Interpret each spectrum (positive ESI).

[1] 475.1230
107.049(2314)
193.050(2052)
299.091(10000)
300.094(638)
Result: C23H23O11+; most likely C23H22O11 as [M+H]+. No structure assigned. (p = 0.73). tR 2.9 min.
Peaks:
- m/z 107.049 C7H7O+
- m/z 193.050 C10H9O4+
- m/z 299.091 C17H15O5+

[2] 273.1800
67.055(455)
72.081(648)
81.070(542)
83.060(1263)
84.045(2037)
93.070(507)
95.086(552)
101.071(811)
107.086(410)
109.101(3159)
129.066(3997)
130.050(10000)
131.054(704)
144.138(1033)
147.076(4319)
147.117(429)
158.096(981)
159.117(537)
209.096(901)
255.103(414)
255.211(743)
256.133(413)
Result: [M+H]+ of C13H24N2O4; best candidate, uncertain: N-octanoylglutamine, CCCCCCCC(=O)NC(CCC(N)=O)C(=O)O. Class: Carboxylic acids and derivatives. (p = 0.62). tR 3.0 min.
Ranked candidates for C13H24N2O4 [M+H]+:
- N-octanoylglutamine, CCCCCCCC(=O)NC(CCC(N)=O)C(=O)O 0.62
- none of these 0.38
Peaks:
- m/z 67.055 C5H7+
- m/z 72.081 C4H10N+
- m/z 81.070 C6H9+
- m/z 83.060 C4H7N2+
- m/z 84.045 C4H6NO+
- m/z 93.070 C7H9+
- m/z 95.086 C7H11+
- m/z 101.071 C4H9N2O+
- m/z 107.086 C8H11+
- m/z 109.101 C8H13+
- m/z 129.066 C5H9N2O2+
- m/z 130.050 C5H8NO3+
- m/z 144.138 C8H18NO+
- m/z 147.076 C5H11N2O3+
- m/z 147.117 C11H15+
- m/z 158.096 C11H12N+
- m/z 159.117 C12H15+

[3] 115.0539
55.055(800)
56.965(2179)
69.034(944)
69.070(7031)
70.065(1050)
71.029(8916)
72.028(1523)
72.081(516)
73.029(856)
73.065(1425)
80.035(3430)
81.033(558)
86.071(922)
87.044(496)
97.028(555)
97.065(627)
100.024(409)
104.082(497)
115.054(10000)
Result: Unassigned. tR 3.0 min.

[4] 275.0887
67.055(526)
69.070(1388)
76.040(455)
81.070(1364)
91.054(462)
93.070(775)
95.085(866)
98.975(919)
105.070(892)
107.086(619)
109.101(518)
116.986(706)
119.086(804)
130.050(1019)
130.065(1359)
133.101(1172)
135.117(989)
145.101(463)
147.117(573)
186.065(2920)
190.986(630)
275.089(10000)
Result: By mass alone: 147.117 C11H15+, 145.101 C11H13+, 135.117 C10H15+, 133.101 C10H13+, 130.065 C9H8N+, 130.050 C5H8NO3+, 119.086 C9H11+, 109.101 C8H13+, 107.086 C8H11+, 105.070 C8H9+, 95.085 C7H11+, 93.070 C7H9+, 91.054 C7H7+, 81.070 C6H9+, 76.040 C2H6NO2+, 69.070 C5H9+, 67.055 C5H7+. Commonly read as 130.065 (indole methylene), 91.054 (benzyl or tropylium), though other structures fit. tR 3.3 min.

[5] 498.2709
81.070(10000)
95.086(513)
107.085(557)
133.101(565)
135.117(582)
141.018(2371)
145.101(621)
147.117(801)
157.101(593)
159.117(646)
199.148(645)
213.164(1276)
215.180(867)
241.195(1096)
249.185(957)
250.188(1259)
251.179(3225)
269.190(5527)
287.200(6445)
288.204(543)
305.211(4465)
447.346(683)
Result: C25H40NO9+; most likely C25H36O9 as [M+NH4]+. No structure assigned. Class: Steroids and steroid derivatives. (p = 0.90). tR 3.3 min.
Ranked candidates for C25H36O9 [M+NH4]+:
- 11-Oxo-androsterone glucuronide, CC12CC(=O)C3C(CCC4CC(OC5OC(C(=O)O)C(O)C(O)C5O)CCC43C)C1CCC2=O 0.10
- none of these 0.90
Peaks:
- m/z 81.070 C6H9+
- m/z 95.086 C7H11+
- m/z 107.085 C8H11+
- m/z 133.101 C10H13+
- m/z 135.117 C10H15+
- m/z 141.018 C6H5O4+
- m/z 145.101 C11H13+
- m/z 147.117 C11H15+
- m/z 157.101 C12H13+
- m/z 159.117 C12H15+
- m/z 199.148 C15H19+
- m/z 213.164 C16H21+
- m/z 215.180 C16H23+
- m/z 241.195 C18H25+
- m/z 249.185 C16H25O2+
- m/z 251.179 C19H23+
- m/z 269.190 C19H25O+
- m/z 287.200 C19H27O2+
- m/z 305.211 C19H29O3+

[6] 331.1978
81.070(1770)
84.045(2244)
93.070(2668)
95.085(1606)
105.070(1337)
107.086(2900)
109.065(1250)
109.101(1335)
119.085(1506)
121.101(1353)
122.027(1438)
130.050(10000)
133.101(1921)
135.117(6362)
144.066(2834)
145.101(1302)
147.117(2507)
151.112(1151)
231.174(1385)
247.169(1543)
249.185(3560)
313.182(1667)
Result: By mass alone: 147.117 C11H15+, 145.101 C11H13+, 144.066 C6H10NO3+, 135.117 C10H15+, 133.101 C10H13+, 130.050 C5H8NO3+, 121.101 C9H13+, 119.085 C9H11+, 109.101 C8H13+, 107.086 C8H11+, 105.070 C8H9+, 95.085 C7H11+, 93.070 C7H9+, 84.045 C4H6NO+, 81.070 C6H9+. Commonly read as 84.045 (glutamate or glutamine fragment), though other structures fit. tR 3.4 min.

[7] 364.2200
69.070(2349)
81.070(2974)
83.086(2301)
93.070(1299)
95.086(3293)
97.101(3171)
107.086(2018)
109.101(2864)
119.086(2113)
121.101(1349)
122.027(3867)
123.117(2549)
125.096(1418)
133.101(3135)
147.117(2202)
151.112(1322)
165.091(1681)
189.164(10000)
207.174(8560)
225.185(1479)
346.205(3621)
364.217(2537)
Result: By mass alone: 147.117 C11H15+, 133.101 C10H13+, 125.096 C8H13O+, 123.117 C9H15+, 121.101 C9H13+, 119.086 C9H11+, 109.101 C8H13+, 107.086 C8H11+, 97.101 C7H13+, 95.086 C7H11+, 93.070 C7H9+, 83.086 C6H11+, 81.070 C6H9+, 69.070 C5H9+. tR 3.4 min.

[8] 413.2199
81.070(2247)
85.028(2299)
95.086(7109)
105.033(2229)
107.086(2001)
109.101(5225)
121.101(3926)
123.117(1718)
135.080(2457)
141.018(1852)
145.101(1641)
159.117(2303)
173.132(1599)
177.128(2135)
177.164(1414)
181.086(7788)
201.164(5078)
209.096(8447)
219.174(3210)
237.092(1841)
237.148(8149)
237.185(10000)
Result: By mass alone: 173.132 C13H17+, 159.117 C12H15+, 145.101 C11H13+, 123.117 C9H15+, 121.101 C9H13+, 109.101 C8H13+, 107.086 C8H11+, 95.086 C7H11+, 85.028 C4H5O2+, 81.070 C6H9+. tR 3.4 min.

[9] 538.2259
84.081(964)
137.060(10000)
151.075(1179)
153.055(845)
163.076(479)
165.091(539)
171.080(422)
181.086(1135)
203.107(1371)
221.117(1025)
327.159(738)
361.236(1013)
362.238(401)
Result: Best ion formula, uncertain: C26H36NO11+. (p = 0.66). tR 3.5 min.
Peaks:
- m/z 137.060 C8H9O2+
- m/z 151.075 C9H11O2+
- m/z 153.055 C8H9O3+
- m/z 163.076 C10H11O2+
- m/z 165.091 C10H13O2+
- m/z 171.080 C12H11O+
- m/z 181.086 C10H13O3+
- m/z 203.107 C13H15O2+
- m/z 221.117 C13H17O3+
- m/z 327.159 C20H23O4+
- m/z 361.236 C22H33O4+

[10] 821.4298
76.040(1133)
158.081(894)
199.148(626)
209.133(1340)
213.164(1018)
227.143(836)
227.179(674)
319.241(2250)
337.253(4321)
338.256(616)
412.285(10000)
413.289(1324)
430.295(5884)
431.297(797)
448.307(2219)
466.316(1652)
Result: Best ion formula, uncertain: C38H65N2O17+. This ion alone may not settle the call. (p = 0.57). tR 3.6 min.
Peaks:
- m/z 76.040 C2H6NO2+
- m/z 158.081 C7H12NO3+
- m/z 199.148 C15H19+
- m/z 209.133 C16H17+
- m/z 213.164 C16H21+
- m/z 227.143 C16H19O+
- m/z 227.179 C17H23+
- m/z 319.241 C24H31+
- m/z 337.253 C24H33O+
- m/z 412.285 C26H38NO3+
- m/z 430.295 C26H40NO4+
- m/z 448.307 C26H42NO5+
- m/z 466.316 C26H44NO6+

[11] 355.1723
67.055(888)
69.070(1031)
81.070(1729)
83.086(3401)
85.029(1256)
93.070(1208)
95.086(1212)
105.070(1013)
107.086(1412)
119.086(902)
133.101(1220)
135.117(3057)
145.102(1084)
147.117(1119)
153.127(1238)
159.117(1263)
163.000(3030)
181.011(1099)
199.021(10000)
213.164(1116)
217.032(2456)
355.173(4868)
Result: [M+Na]+ of C16H28O7; a weak lead is CC1CCC(C(C)C)C(OC2OC(C(=O)O)C(O)C(O)C2O)C1 or something close to it. (p = 0.51). tR 3.6 min.
Ranked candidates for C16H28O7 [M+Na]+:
- CC1CCC(C(C)C)C(OC2OC(C(=O)O)C(O)C(O)C2O)C1 0.51
- none of these 0.49
Peaks:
- m/z 67.055 C5H7+
- m/z 69.070 C5H9+
- m/z 81.070 C6H9+
- m/z 83.086 C6H11+
- m/z 85.029 C4H5O2+
- m/z 93.070 C7H9+
- m/z 95.086 C7H11+
- m/z 105.070 C8H9+
- m/z 107.086 C8H11+
- m/z 119.086 C9H11+
- m/z 133.101 C10H13+
- m/z 135.117 C10H15+
- m/z 145.102 C11H13+
- m/z 147.117 C11H15+
- m/z 153.127 C10H17O+
- m/z 159.117 C12H15+
- m/z 181.011 C6H6NaO5+
- m/z 199.021 C6H8NaO6+
- m/z 217.032 C6H10NaO7+
- m/z 355.173 C16H28NaO7+ precursor

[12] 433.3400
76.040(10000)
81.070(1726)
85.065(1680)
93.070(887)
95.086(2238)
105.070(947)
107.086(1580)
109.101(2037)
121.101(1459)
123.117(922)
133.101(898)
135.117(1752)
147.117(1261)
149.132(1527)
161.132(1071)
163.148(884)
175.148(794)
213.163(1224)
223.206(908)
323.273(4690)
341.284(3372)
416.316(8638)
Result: Ranked ion formulas (unconfirmed): C26H45N2O3+ (score 0.79, explains 100%). Under C26H45N2O3+: fragments: 416.316 C26H42NO3+, 341.284 C24H37O+, 323.273 C24H35+, 223.206 C15H27O+, 213.163 C16H21+, 175.148 C13H19+, 163.148 C12H19+, 161.132 C12H17+, 149.132 C11H17+, 147.117 C11H15+, 135.117 C10H15+, 133.101 C10H13+, 123.117 C9H15+, 121.101 C9H13+, 109.101 C8H13+, 107.086 C8H11+, 105.070 C8H9+, 95.086 C7H11+, 93.070 C7H9+, 85.065 C5H9O+, 81.070 C6H9+, 76.040 C2H6NO2+. tR 4.2 min.

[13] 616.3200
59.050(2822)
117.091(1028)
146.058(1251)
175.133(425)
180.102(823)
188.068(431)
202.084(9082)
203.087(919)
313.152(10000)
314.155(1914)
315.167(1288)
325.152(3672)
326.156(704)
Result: [M+Na]+ of C33H44N4O6; best candidate, uncertain: Urobilinogen, CCC1=C(C)C(Cc2[nH]c(Cc3[nH]c(CC4NC(=O)C(C)=C4CC)c(C)c3CCC(=O)O)c(CCC(=O)O)c2C)NC1=O. Class: Tetrapyrroles and derivatives. What was isolated is the M+1 isotope of that ion. (p = 0.61). tR 4.5 min.

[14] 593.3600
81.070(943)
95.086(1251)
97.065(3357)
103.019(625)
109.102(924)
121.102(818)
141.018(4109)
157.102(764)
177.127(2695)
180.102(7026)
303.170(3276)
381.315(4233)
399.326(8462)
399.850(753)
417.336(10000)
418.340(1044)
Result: By mass alone: 121.102 C9H13+, 109.102 C8H13+, 97.065 C6H9O+, 95.086 C7H11+, 81.070 C6H9+. tR 4.6 min.

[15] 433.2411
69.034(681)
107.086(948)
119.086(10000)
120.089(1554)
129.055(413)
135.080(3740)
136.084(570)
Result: By mass alone: 119.086 C9H11+, 107.086 C8H11+, 69.034 C4H5O+. tR 4.8 min.

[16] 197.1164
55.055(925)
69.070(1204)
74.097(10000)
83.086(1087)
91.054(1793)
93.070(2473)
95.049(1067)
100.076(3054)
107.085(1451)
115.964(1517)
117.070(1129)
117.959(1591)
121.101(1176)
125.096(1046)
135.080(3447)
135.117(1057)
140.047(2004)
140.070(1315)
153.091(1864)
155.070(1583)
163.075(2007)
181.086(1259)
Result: The ion is C11H17O3+. (p = 0.99). tR 5.3 min.
Peaks:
- m/z 55.055 C4H7+
- m/z 69.070 C5H9+
- m/z 83.086 C6H11+
- m/z 91.054 C7H7+
- m/z 93.070 C7H9+
- m/z 95.049 C6H7O+
- m/z 107.085 C8H11+ loss of C3H6O3
- m/z 117.070 C9H9+ loss of C2H8O3
- m/z 121.101 C9H13+ loss of C2H4O3
- m/z 125.096 C8H13O+ loss of C3H4O2
- m/z 135.080 C9H11O+ loss of C2H6O2
- m/z 135.117 C10H15+ loss of CH2O3
- m/z 140.047 C7H8O3+•
- m/z 153.091 C9H13O2+ loss of C2H4O
- m/z 155.070 C8H11O3+ loss of C3H6
- m/z 163.075 C10H11O2+ loss of CH6O
- m/z 181.086 C10H13O3+ loss of CH4

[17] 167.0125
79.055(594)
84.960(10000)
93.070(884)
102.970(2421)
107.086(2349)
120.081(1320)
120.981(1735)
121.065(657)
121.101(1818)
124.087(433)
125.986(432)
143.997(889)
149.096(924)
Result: Probably not a sample metabolite as such: calcium adduct ion, CaC5H7N2O2+. A better scan would help confirm this. (p = 0.87). tR 5.3 min.

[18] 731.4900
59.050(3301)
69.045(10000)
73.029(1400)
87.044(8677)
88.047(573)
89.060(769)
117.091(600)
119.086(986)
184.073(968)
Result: By mass alone: 119.086 C9H11+, 89.060 C4H9O2+, 87.044 C4H7O2+, 73.029 C3H5O2+, 69.045 C3H5N2+, 59.050 C3H7O+. tR 6.0 min.

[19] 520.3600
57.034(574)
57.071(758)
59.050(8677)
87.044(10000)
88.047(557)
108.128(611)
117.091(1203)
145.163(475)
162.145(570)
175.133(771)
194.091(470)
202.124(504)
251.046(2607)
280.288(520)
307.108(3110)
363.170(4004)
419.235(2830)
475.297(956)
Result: By mass alone: 87.044 C4H7O2+, 59.050 C3H7O+, 57.071 C4H9+, 57.034 C3H5O+. tR 6.1 min.

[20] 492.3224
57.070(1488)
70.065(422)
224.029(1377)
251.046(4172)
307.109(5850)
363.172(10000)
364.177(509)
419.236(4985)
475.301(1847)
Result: [M+NH4]+ of C28H43O4P; best candidate, uncertain: bis(2,4-ditert-butylphenyl) hydrogen phosphate, CC(C)(C)c1ccc(OP(=O)(O)Oc2ccc(C(C)(C)C)cc2C(C)(C)C)c(C(C)(C)C)c1. Class: Organic phosphoric acids and derivatives. (p = 0.63). tR 6.1 min.
Ranked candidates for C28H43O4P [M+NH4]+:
- bis(2,4-ditert-butylphenyl) hydrogen phosphate, CC(C)(C)c1ccc(OP(=O)(O)Oc2ccc(C(C)(C)C)cc2C(C)(C)C)c(C(C)(C)C)c1 0.63
- bis(2,6-ditert-butylphenyl) hydrogen phosphate, CC(C)(C)c1cccc(C(C)(C)C)c1OP(=O)(O)Oc1c(C(C)(C)C)cccc1C(C)(C)C 0.04
- bis(3,5-ditert-butylphenyl) hydrogen phosphate, CC(C)(C)c1cc(OP(=O)(O)Oc2cc(C(C)(C)C)cc(C(C)(C)C)c2)cc(C(C)(C)C)c1 0.03
- none of these 0.30
Peaks:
- m/z 57.070 C4H9+
- m/z 251.046 C12H12O4P+
- m/z 307.109 C16H20O4P+
- m/z 363.172 C20H28O4P+
- m/z 419.236 C24H36O4P+ loss of C4H11N

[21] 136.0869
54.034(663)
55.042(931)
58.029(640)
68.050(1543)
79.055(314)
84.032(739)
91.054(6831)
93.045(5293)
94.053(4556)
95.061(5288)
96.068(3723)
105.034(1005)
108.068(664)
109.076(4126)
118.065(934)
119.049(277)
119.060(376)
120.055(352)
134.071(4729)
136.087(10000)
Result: The ion is C7H10N3+. (p = 1.00). tR 6.4 min.
Peaks:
- m/z 54.034 C3H4N+ loss of C4H6N2
- m/z 68.050 C4H6N+ loss of C3H4N2
- m/z 79.055 C6H7+ loss of CH3N3
- m/z 93.045 C5H5N2+ loss of C2H5N
- m/z 94.053 C5H6N2+•
- m/z 95.061 C5H7N2+ loss of C2H3N
- m/z 109.076 C6H9N2+ loss of HCN
- m/z 119.060 C7H7N2+ loss of NH3
- m/z 120.055 C6H6N3+ loss of CH4
- m/z 136.087 C7H10N3+ precursor

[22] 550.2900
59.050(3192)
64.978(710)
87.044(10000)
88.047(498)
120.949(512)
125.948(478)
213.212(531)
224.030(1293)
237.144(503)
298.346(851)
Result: By mass alone: 87.044 C4H7O2+, 59.050 C3H7O+. Ranked ion formulas (unconfirmed): C27H46NNaO7P+ (score 0.26, explains 75%). tR 6.4 min.

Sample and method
Organism: Homo sapiens
MS platform: Q Exactive
Sample metadata: material: urine; clinical group: healthy; extract: methanol; method: C18 positive ESI, Q Exactive
Data set: Amerindians UrbanizationGradient
Repository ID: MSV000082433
